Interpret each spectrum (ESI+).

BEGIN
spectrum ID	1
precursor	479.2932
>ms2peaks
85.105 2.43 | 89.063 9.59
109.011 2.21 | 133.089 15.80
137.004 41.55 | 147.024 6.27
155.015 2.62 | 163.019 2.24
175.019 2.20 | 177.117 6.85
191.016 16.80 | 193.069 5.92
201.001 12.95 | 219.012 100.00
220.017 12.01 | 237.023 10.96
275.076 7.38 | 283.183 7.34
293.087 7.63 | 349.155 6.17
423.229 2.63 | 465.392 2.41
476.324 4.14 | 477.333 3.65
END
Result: Formula candidates: C26H43N2O4S+ 0.12. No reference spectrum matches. RT 445 s.

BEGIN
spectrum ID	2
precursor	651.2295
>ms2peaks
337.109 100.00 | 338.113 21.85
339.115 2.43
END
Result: Formula candidates: C31H39O15+ 0.29. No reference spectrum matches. RT 538 s.

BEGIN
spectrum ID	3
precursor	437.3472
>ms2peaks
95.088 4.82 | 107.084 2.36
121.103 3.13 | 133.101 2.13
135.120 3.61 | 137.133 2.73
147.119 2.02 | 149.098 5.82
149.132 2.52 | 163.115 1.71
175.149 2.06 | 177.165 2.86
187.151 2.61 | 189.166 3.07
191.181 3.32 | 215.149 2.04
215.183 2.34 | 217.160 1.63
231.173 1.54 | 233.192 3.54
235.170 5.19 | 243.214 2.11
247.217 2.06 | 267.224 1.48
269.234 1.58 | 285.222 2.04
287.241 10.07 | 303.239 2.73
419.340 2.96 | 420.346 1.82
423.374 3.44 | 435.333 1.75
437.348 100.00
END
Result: Losses from the precursor: H2O to 419.340. Fragments with one fitting formula: 121.103 C9H13+. No confident formula. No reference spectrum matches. RT 533 s.

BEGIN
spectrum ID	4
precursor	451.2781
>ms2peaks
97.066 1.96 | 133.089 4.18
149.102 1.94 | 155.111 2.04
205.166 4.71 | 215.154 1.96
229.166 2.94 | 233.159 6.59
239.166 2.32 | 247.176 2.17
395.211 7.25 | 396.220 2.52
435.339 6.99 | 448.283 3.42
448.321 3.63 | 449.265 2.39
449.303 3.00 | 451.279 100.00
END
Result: Best ion formula, uncertain: C27H40NaO4+. Another ion of the same compound would help confirm this. RT 469 s.

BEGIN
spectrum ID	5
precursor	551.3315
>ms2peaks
89.062 2.67 | 337.116 2.88 C19H17N2O4+
338.115 3.12 | 384.213 3.18
449.257 6.40 | 450.260 3.21
451.273 4.34 | 477.259 10.74 C29H34FN2O3+ (C4H10O lost)
478.269 3.00 | 495.265 6.61 C29H36FN2O4+ (C4H8 lost)
549.320 11.25 | 549.386 5.79
551.329 100.00 C33H44FN2O4+ (precursor)
END
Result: Best ion formula, uncertain: C33H44FN2O4+. A better scan would help confirm this. RT 505 s.
Possible structures for C33H43FN2O4 [M+H]+ (probability): Cc1nc2c(cc(C3CCC(C)(C)CC3)n2C)c(-c2cc(F)c3c(c2C)CCCO3)c1C(OC(C)(C)C)C(=O)O (0.27) | none of these (0.73)

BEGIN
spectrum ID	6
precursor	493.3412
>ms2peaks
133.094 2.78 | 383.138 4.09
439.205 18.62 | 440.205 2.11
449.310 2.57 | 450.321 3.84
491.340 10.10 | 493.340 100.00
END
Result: Best ion formula, uncertain: C29H46N2NaO3+. Another ion of the same compound would help confirm this. RT 480 s.

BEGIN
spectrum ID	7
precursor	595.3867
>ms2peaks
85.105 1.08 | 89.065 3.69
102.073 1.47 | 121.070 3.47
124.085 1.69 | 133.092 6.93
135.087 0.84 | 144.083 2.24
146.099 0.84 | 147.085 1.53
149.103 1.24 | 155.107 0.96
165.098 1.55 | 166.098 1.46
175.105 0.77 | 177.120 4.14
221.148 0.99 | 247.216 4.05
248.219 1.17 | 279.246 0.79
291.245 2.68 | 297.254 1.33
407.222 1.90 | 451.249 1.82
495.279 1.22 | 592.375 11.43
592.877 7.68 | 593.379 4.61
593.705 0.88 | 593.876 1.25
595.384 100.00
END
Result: Best ion formula, uncertain: C31H56NaO9+. A better scan would help confirm this. RT 422 s.

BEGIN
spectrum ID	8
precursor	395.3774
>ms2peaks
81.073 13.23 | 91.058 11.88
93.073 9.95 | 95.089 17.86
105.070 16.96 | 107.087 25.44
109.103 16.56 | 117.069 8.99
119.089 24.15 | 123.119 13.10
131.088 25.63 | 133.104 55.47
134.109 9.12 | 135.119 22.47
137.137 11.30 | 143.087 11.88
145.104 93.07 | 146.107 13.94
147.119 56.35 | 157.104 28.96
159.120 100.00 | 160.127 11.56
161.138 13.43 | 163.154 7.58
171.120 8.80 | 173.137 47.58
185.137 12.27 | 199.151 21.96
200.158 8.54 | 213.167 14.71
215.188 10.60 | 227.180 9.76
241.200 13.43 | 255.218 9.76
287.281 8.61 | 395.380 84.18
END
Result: Fragments with one fitting formula: 163.154 C6H19N4O+, 109.103 C8H13+, 107.087 C8H11+. No confident formula. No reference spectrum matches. RT 472 s.

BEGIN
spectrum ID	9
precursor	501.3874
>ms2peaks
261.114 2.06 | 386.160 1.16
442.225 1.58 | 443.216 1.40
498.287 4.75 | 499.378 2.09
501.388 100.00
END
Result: Best ion formula, uncertain: C32H51O4+. The selected precursor is its M+2 isotope peak. RT 488 s.

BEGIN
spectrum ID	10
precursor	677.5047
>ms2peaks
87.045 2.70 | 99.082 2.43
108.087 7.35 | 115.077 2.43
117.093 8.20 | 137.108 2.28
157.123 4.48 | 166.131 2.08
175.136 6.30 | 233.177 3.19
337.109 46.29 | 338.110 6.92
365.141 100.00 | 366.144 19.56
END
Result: Best ion formula, uncertain: C37H70N2NaO7+. A better scan would help confirm this. RT 539 s.

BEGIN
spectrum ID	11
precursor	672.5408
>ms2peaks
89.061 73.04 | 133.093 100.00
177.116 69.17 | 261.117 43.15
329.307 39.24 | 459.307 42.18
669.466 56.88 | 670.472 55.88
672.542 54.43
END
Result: Best ion formula, uncertain: C38H74NO8+. A better scan would help confirm this. RT 481 s.

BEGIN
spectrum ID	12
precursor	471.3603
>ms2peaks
135.121 8.68 | 161.137 7.18
383.343 39.65 C26H43N2+ (C3H4O3 lost) | 384.346 10.43
413.334 8.93 | 425.348 18.45 C28H45N2O+ (CH2O2 lost)
453.349 100.00 C29H45N2O2+ (H2O lost) | 454.353 30.22
455.365 14.02 | 468.325 7.18
469.283 8.43 | 469.320 6.93
469.351 11.77
END
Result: Best ion formula, uncertain: C29H47N2O3+. A better scan would help confirm this. RT 471 s.

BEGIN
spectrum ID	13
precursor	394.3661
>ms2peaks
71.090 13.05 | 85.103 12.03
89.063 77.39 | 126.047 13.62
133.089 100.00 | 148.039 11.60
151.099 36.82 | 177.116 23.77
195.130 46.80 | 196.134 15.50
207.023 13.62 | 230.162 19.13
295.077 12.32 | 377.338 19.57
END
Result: Losses from the precursor: NH3 to 377.338. Fragments with one fitting formula: 85.103 C6H13+. No confident formula. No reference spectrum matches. RT 451 s.

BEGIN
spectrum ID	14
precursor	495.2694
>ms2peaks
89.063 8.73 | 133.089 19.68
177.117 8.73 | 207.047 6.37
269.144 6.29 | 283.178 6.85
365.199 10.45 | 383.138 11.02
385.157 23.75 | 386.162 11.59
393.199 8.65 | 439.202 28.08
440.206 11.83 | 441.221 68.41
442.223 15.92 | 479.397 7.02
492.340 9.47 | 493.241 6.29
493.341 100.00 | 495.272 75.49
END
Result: Best ion formula, uncertain: C30H40O4P+. A better scan would help confirm this. RT 483 s.

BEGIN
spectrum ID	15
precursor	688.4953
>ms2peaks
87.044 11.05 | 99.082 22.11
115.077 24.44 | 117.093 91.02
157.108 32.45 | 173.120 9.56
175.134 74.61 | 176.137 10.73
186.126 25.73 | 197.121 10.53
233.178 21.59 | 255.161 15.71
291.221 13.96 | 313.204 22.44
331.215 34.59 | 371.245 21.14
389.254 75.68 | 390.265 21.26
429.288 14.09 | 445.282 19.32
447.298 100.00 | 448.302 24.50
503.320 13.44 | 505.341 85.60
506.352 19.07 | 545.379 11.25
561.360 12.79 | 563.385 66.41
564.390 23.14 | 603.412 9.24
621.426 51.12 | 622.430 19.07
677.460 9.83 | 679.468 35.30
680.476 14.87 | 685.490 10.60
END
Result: Fragments with one fitting formula: 117.093 C6H13O2+, 115.077 C6H11O2+, 87.044 C4H7O2+. No confident formula. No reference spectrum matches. RT 540 s.

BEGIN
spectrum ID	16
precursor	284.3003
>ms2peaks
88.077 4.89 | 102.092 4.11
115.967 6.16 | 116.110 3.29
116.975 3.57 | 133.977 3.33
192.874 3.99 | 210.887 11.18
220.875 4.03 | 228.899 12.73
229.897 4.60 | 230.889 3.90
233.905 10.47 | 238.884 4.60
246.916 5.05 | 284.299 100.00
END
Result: Likely inorganic or metal-containing ion. A better scan would help confirm this. RT 510 s.

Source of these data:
Organism or sample type: Homo sapiens
MS platform: maXis
Preparation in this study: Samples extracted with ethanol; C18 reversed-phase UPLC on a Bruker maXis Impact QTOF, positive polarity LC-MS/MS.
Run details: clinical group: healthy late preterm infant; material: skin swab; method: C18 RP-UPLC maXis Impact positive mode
